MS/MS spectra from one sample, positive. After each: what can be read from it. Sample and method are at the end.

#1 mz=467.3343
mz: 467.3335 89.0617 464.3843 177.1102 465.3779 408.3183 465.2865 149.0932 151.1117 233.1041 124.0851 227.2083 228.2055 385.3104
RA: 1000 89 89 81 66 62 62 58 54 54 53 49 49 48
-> Ion formula probably C25H48NaO6+. This ion alone may not settle the call. Retention 8.5 min.

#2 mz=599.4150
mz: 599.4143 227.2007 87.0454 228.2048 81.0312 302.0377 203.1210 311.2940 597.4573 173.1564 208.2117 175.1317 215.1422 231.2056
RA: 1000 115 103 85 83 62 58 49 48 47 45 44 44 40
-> Ion formula probably C33H59O9+. This scan alone may not settle the call. Retention 8.5 min.

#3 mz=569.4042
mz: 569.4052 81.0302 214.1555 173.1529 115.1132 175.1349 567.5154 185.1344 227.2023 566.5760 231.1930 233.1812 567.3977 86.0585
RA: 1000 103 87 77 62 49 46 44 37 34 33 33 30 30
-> Ion formula probably C30H58NaO8+. This scan alone may not settle the call. Retention 8.5 min.

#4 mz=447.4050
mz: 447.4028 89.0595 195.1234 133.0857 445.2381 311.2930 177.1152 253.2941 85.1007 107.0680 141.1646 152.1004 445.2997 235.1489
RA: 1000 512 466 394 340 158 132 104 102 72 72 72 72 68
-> Ion formula probably C26H55O5+. Retention 8.5 min.
Peak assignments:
- m/z 85.1007 C6H13+
- m/z 195.1234 C8H19O5+
- m/z 447.4028 C26H55O5+ (precursor)
Possible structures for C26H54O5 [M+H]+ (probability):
- 2-[2-[2-(2-octadecoxyethoxy)ethoxy]ethoxy]ethanol, CCCCCCCCCCCCCCCCCCOCCOCCOCCOCCO 29%
- not listed 71%

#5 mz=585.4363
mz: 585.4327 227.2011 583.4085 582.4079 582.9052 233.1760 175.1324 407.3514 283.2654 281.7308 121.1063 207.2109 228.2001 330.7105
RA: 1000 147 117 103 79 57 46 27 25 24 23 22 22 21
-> Ion formula probably C31H62NaO8+. This scan alone may not settle the call. Retention 8.5 min.

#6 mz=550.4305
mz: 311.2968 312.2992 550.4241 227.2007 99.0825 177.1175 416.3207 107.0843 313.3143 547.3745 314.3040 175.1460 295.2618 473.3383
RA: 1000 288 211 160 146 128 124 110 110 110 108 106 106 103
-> Unassigned. Retention 8.5 min.

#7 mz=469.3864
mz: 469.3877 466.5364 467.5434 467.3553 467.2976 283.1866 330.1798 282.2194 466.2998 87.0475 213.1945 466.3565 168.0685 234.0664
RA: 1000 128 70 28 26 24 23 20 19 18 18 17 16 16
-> Ion formula probably C26H54NaO5+. This ion alone may not settle the call. Retention 8.5 min.

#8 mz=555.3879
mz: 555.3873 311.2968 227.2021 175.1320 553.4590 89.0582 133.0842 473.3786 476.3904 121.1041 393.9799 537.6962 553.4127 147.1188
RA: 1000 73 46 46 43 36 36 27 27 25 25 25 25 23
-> Unassigned. Retention 8.5 min.

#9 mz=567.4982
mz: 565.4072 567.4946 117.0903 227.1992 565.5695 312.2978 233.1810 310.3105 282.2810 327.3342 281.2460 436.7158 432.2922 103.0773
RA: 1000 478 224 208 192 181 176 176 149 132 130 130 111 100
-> No confident match or formula. Retention 8.5 min.

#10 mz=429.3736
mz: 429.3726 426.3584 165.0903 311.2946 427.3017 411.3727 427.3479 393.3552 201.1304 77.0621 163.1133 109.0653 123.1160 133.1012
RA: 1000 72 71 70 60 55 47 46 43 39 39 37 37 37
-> Ion formula probably C29H49O2+. This scan alone may not settle the call. Retention 8.6 min.

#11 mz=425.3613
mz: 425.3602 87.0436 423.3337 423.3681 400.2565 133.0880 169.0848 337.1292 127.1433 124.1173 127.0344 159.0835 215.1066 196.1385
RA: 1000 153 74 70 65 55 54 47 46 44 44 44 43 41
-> Ion formula probably C26H49O4+. This scan alone may not settle the call. Retention 8.6 min.

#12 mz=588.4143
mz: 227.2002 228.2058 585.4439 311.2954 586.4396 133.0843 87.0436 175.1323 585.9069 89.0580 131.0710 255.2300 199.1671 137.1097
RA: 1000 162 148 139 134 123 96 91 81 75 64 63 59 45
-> Ion formula probably C31H58NO9+. This scan alone may not settle the call. Retention 8.6 min.
Peak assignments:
- m/z 87.0436 C4H7O2+
- m/z 131.0710 C6H11O3+
- m/z 175.1323 C9H19O3+
- m/z 227.2002 C14H27O2+
- m/z 255.2300 C16H31O2+
- m/z 311.2954 C20H39O2+

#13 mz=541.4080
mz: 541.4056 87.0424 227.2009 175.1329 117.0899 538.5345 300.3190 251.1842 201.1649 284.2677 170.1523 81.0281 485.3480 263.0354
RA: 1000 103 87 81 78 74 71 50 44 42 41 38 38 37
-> Ion formula probably C29H58NaO7+. This ion alone may not settle the call. Retention 8.6 min.

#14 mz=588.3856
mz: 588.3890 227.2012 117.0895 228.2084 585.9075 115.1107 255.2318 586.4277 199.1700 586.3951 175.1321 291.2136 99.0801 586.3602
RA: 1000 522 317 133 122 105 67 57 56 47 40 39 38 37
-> Ion formula probably C34H54NO7+. This scan alone may not settle the call. Retention 8.6 min.
Peak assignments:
- m/z 99.0801 C6H11O+
- m/z 115.1107 C7H15O+
- m/z 175.1321 C9H19O3+
- m/z 199.1700 C12H23O2+
- m/z 227.2012 C14H27O2+
- m/z 255.2318 C16H31O2+
- m/z 588.3890 C34H54NO7+ (precursor)
Possible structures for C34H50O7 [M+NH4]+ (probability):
- carbenoxolone, CC1(C(=O)O)CCC2(C)CCC3(C)C(=CC(=O)C4C5(C)CCC(OC(=O)CCC(=O)O)C(C)(C)C5CCC43C)C2C1 19%
- not listed 81%

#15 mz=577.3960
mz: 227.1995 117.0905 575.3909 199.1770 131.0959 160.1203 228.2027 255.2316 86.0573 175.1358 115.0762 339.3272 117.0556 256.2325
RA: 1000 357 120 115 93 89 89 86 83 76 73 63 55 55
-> Ion formula probably C30H57O10+. Retention 8.6 min.
Peak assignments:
- m/z 117.0905 C6H13O2+
- m/z 227.1995 C14H27O2+
- m/z 255.2316 C16H31O2+
- m/z 339.3272 C22H43O2+
Possible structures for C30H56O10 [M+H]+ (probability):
- CCCCCCCCCCCC(O)CC(=O)OC(CCCCCCC)CC(=O)OC1OC(CO)C(O)C(O)C1O 6%
- C=C(C)C(=O)OCCOCCOCCOCCOCCOCCOCCOC(=O)CCCCCCCCCCC 5%
- not listed 89%

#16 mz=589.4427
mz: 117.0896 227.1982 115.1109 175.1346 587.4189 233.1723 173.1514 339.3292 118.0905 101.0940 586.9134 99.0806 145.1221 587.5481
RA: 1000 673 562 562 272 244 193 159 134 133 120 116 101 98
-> Ion formula probably C36H61O6+. This scan alone may not settle the call. Retention 8.6 min.

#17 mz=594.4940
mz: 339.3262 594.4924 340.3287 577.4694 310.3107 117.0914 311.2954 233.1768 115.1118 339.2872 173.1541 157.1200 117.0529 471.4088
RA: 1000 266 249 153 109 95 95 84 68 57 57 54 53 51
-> Ion formula probably C32H68NO8+. This ion alone may not settle the call. Some main peaks are unassigned, so the spectrum may be mixed. Retention 8.6 min.

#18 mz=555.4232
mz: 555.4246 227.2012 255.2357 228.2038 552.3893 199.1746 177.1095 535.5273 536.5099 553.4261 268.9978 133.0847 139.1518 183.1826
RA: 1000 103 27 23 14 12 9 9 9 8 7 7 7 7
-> Ion formula probably C30H60NaO7+. This scan alone may not settle the call. Retention 8.7 min.
Peak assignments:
- m/z 227.2012 C14H27O2+
- m/z 555.4246 C30H60NaO7+ (precursor)

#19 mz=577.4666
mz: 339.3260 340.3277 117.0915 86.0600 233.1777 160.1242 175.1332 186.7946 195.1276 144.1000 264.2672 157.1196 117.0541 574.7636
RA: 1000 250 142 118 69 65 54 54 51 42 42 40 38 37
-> Ion formula probably C32H65O8+. This scan alone may not settle the call. Retention 8.7 min.
Peak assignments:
- m/z 117.0915 C6H13O2+
- m/z 175.1332 C9H19O3+
- m/z 339.3260 C22H43O2+

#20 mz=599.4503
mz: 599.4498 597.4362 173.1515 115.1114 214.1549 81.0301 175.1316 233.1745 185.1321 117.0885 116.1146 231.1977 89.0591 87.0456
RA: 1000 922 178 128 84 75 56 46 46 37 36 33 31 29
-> Ion formula probably C32H64NaO8+. This ion alone may not settle the call. Retention 8.7 min.

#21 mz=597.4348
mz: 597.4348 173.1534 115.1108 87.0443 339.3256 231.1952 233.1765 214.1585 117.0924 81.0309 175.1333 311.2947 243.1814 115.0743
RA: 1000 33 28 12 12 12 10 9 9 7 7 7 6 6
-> Ion formula probably C32H62NaO8+. This ion alone may not settle the call. Retention 8.7 min.
Peak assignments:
- m/z 81.0309 C3H6NaO+
- m/z 87.0443 C4H7O2+
- m/z 115.0743 C6H11O2+
- m/z 115.1108 C7H15O+
- m/z 173.1534 C10H21O2+
- m/z 175.1333 C9H19O3+
- m/z 231.1952 C13H27O3+
- m/z 311.2947 C20H39O2+
- m/z 339.3256 C22H43O2+
- m/z 597.4348 C32H62NaO8+ (precursor)

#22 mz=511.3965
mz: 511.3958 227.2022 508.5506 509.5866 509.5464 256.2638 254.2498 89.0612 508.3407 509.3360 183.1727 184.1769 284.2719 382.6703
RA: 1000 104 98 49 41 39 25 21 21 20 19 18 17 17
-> Ion formula probably C28H56NaO6+. This scan alone may not settle the call. Retention 8.7 min.

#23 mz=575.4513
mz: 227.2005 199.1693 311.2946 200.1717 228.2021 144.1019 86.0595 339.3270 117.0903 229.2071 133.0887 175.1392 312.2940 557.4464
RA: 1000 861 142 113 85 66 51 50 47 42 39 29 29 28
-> Ion formula probably C32H63O8+. This scan alone may not settle the call. Retention 8.7 min.
Peak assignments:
- m/z 117.0903 C6H13O2+
- m/z 199.1693 C12H23O2+
- m/z 227.2005 C14H27O2+
- m/z 311.2946 C20H39O2+
- m/z 339.3270 C22H43O2+

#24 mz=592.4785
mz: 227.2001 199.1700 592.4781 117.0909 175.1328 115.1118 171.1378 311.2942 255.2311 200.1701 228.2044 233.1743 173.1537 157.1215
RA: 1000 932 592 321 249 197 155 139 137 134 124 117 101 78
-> Ion formula probably C32H66NO8+. This ion alone may not settle the call. Retention 8.7 min.
Peak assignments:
- m/z 115.1118 C7H15O+
- m/z 117.0909 C6H13O2+
- m/z 157.1215 C9H17O2+
- m/z 171.1378 C10H19O2+
- m/z 173.1537 C10H21O2+
- m/z 175.1328 C9H19O3+
- m/z 199.1700 C12H23O2+
- m/z 227.2001 C14H27O2+
- m/z 233.1743 C12H25O4+
- m/z 255.2311 C16H31O2+
- m/z 311.2942 C20H39O2+
- m/z 592.4781 C32H66NO8+ (precursor)

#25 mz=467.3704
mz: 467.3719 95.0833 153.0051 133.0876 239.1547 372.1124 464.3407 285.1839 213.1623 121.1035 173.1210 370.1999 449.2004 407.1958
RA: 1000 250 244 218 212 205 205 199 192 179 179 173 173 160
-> Ion formula probably C26H52NaO5+. This ion alone may not settle the call. Retention 8.7 min.

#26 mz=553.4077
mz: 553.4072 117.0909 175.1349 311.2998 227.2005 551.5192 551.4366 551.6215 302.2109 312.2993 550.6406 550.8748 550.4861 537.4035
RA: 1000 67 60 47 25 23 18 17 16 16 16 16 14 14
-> Ion formula probably C30H58NaO7+. This scan alone may not settle the call. Retention 8.8 min.

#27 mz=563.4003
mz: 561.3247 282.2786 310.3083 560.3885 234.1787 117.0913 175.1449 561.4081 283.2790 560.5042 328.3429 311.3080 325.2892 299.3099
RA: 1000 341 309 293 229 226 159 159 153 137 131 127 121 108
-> Small ions: 117.0913 C6H13O2+. Retention 8.8 min.

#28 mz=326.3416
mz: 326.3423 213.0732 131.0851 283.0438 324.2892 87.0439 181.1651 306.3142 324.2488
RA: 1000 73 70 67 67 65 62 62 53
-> Ion formula probably C21H44NO+. This scan alone may not settle the call. Retention 8.8 min.

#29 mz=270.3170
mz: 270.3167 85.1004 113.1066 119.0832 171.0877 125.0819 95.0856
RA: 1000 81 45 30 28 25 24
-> Ion formula probably C18H40N+. This scan alone may not settle the call. Retention 8.8 min.

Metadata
Organism or sample type: Homo sapiens
Acquired on: maXis impact HD
Study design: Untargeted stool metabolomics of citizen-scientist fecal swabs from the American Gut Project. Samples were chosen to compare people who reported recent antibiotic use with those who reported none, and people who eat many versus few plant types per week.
Extract: 90% ethanol-water
Material: stool (fecal swab)
Method: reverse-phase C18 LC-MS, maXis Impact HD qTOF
Study: American Gut Phase 1 - Metabolomics
Keywords: human, stool, fecal, metabolome
Repository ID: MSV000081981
